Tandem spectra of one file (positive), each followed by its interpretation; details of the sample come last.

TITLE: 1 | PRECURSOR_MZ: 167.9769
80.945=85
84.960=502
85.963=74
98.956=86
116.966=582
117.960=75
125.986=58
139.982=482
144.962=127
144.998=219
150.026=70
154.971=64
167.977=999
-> Likely inorganic or metal-containing ion. Eluted at 261 s.

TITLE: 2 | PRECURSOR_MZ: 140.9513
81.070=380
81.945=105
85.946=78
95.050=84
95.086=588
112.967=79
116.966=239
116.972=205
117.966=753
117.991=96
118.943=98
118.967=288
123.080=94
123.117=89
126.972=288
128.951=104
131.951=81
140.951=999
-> No confident match or formula. Eluted at 260 s.

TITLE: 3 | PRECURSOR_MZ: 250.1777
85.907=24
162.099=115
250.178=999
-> The ion is C13H25NNaO2+. This ion alone may not settle the call. Eluted at 259 s.

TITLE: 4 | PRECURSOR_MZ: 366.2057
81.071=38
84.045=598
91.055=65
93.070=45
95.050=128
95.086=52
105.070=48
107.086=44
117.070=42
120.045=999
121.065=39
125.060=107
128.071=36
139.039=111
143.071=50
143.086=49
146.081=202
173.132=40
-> Tentative formulas, best first: C23H28NO3+ 0.78. If C23H28NO3+: peaks explained: 146.081 C6H12NO3+, 143.086 C11H11+, 143.071 C7H11O3+, 139.039 C7H7O3+, 125.060 C7H9O2+, 120.045 C7H6NO+, 117.070 C9H9+, 107.086 C8H11+, 105.070 C8H9+, 95.086 C7H11+, 95.050 C6H7O+, 93.070 C7H9+, 91.055 C7H7+, 84.045 C4H6NO+. Eluted at 266 s.

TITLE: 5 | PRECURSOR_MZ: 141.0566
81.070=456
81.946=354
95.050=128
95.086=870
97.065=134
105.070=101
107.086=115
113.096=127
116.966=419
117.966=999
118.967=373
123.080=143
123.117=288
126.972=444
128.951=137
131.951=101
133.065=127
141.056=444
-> By mass alone: 97.065 C6H9O+, 95.050 C6H7O+, 81.070 C6H9+. Eluted at 247 s.

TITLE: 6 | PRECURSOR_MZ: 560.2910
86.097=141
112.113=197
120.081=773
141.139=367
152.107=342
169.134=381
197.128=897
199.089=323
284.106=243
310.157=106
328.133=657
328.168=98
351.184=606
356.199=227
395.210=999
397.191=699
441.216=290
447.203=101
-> By mass alone: 169.134 C9H17N2O+, 141.139 C8H17N2+, 120.081 C8H10N+, 112.113 C7H14N+, 86.097 C5H12N+. Often a marker: 120.081 (phenylalanine immonium); isomers are possible. Eluted at 249 s.

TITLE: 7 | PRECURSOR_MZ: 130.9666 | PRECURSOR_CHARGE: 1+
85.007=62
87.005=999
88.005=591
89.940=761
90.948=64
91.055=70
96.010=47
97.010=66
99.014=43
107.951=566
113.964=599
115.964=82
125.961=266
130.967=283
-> Likely inorganic or metal-containing ion. Eluted at 263 s.

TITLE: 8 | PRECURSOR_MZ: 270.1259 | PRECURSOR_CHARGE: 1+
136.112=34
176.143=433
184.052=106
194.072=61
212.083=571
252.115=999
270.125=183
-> Tentatively CCc1cccc(C)c1N(C(=O)CCl)C(C)CO (C14H20ClNO2, [M+H]+). Likely class: Benzene and substituted derivatives. Eluted at 260 s.
Possible structures for C14H20ClNO2 [M+H]+ (probability): CCc1cccc(C)c1N(C(=O)CCl)C(C)CO 0.68 | something else 0.32
Fragment ions: m/z 270.125 precursor | m/z 252.115 C14H19ClNO+ loss of H2O | m/z 212.083 C11H15ClNO+ loss of C3H6O | m/z 184.052 C9H11ClNO+ loss of C5H10O | m/z 176.143 C12H18N+ loss of C2H3ClO2

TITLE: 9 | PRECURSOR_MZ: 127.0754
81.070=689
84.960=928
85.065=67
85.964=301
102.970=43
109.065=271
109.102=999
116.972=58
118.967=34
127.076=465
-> Likely formula C7H10O2 ([M+H]+, ion C7H11O2+). Much of the strong signal is not assigned to this ion. Eluted at 273 s.

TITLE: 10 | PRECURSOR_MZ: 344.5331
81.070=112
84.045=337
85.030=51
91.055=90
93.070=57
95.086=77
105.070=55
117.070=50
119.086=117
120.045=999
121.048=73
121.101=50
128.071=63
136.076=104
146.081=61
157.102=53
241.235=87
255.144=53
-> By mass alone: 136.076 C8H10NO+, 128.071 C6H10NO2+, 121.101 C9H13+, 119.086 C9H11+, 105.070 C8H9+, 95.086 C7H11+, 93.070 C7H9+, 91.055 C7H7+, 84.045 C4H6NO+, 81.070 C6H9+. Often a marker: 84.045 (glutamate or glutamine fragment); isomers are possible. Eluted at 276 s.

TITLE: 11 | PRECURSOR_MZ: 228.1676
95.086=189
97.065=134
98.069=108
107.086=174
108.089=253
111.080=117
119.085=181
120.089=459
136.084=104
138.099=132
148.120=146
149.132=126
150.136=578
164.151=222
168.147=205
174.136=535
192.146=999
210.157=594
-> The ion is C13H23O3+. What was isolated is the M+1 isotope of that ion. Eluted at 253 s.

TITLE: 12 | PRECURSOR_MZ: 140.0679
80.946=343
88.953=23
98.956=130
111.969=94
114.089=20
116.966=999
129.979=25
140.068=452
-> Likely inorganic or metal-containing ion. Eluted at 246 s.

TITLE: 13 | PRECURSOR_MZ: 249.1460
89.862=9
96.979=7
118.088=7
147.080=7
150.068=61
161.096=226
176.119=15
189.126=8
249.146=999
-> [M+Na]+ of C13H22O3; probably Methyl dihydrojasmonate, CCCCCC1C(=O)CCC1CC(=O)OC or a near isomer. Eluted at 259 s.
Possible structures for C13H22O3 [M+Na]+ (probability): Methyl dihydrojasmonate, CCCCCC1C(=O)CCC1CC(=O)OC 0.30 | something else 0.70
Fragment ions: m/z 249.146 precursor | m/z 161.096 C11H13O+ loss of C2H9NaO2

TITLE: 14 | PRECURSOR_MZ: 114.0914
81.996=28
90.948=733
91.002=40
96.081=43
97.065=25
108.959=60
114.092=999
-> Ion formula probably C6H12NO+. A better scan would help confirm this. Eluted at 257 s.

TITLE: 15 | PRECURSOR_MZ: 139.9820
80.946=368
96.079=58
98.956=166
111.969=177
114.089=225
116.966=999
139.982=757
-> Likely inorganic or metal-containing ion. Eluted at 276 s.

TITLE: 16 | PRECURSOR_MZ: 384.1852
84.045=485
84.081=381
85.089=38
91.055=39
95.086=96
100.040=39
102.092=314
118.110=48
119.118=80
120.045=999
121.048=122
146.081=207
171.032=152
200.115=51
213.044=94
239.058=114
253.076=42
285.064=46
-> By mass alone: 146.081 C6H12NO3+, 119.118 C5H15N2O+, 102.092 C5H12NO+, 95.086 C7H11+, 84.081 C5H10N+, 84.045 C4H6NO+. Often a marker: 84.081 (lysine or pipecolate immonium), 84.045 (glutamate or glutamine fragment); isomers are possible. Eluted at 273 s.

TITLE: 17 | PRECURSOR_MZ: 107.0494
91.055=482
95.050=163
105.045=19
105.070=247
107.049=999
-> The ion is C7H7O+. Eluted at 248 s.

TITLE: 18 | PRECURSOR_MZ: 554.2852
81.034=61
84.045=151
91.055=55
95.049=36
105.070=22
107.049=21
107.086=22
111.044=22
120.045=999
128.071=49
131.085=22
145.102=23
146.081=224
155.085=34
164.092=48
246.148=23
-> By mass alone: 146.081 C6H12NO3+, 91.055 C7H7+, 84.045 C4H6NO+, 81.034 C5H5O+. Often a marker: 84.045 (glutamate or glutamine fragment); isomers are possible. Tentative formulas, best first: C30H40N3O7+ 0.22. Eluted at 275 s.

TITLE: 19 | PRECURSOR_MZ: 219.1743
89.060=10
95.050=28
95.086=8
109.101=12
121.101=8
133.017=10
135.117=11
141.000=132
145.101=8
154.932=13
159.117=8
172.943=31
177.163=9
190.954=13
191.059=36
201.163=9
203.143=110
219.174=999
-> The ion is C15H23O+. Eluted at 264 s.

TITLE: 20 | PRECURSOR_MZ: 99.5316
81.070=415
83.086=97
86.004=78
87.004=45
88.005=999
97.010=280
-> Unknown. Eluted at 272 s.

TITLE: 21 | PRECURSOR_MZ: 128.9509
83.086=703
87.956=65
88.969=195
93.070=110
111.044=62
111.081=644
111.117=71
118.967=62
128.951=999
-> Unknown. Eluted at 260 s.

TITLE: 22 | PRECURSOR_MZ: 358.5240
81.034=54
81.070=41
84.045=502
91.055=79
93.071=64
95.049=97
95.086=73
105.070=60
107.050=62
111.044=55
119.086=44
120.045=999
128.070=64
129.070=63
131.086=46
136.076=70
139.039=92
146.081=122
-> By mass alone: 146.081 C6H12NO3+, 139.039 C7H7O3+, 136.076 C8H10NO+, 129.070 C10H9+, 111.044 C6H7O2+, 107.050 C7H7O+, 105.070 C8H9+, 95.086 C7H11+, 95.049 C6H7O+, 93.071 C7H9+, 91.055 C7H7+, 84.045 C4H6NO+, 81.034 C5H5O+. Often a marker: 84.045 (glutamate or glutamine fragment); isomers are possible. Eluted at 278 s.

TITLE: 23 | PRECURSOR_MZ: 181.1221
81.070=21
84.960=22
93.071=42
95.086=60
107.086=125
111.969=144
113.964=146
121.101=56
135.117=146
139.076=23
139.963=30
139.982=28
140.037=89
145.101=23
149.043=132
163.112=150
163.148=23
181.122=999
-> Likely formula C11H16O2 ([M+H]+, ion C11H17O2+). Eluted at 248 s.
Possible structures for C11H16O2 [M+H]+ (probability): Dihydroactinidiolide, CC1(C)CCCC2(C)OC(=O)C=C12 0.33 | 5-(but-3-en-1-yl)-3-propylfuran-2(5H)-one, C=CCCC1C=C(CCC)C(=O)O1 0.04 | 7E,10-undecadien-4-olide, C=CCC=CCCC1CCC(=O)O1 0.04 | something else 0.59
Fragment ions: m/z 181.122 precursor | m/z 163.112 C11H15O+ loss of H2O | m/z 145.101 C11H13+ loss of 2 H2O | m/z 139.076 C8H11O2+ loss of C3H6 | m/z 135.117 C10H15+ loss of CH2O2 | m/z 121.101 C9H13+ loss of C2H4O2 | m/z 107.086 C8H11+ loss of C3H6O2 | m/z 95.086 C7H11+ loss of C4H6O2 | m/z 93.071 C7H9+ loss of C4H8O2 | m/z 81.070 C6H9+ loss of C5H8O2

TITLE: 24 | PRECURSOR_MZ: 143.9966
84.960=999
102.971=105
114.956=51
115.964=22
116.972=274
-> Likely inorganic or metal-containing ion. Eluted at 261 s.

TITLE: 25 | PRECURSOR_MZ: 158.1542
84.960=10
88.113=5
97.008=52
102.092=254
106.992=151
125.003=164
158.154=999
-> Likely formula C9H19NO ([M+H]+, ion C9H20NO+). Eluted at 255 s.

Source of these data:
Sample origin: Streptomyces albus
Mass spectrometer: Q Exactive
Preparation in this study: Grown on ISP2 agar 6 days; extracted with butanol or methanol; Q Exactive LC-MS/MS.
This injection: time: 6 days; medium: ISP2 agar; strain: J1074
Study: Streptomyces albus J1074
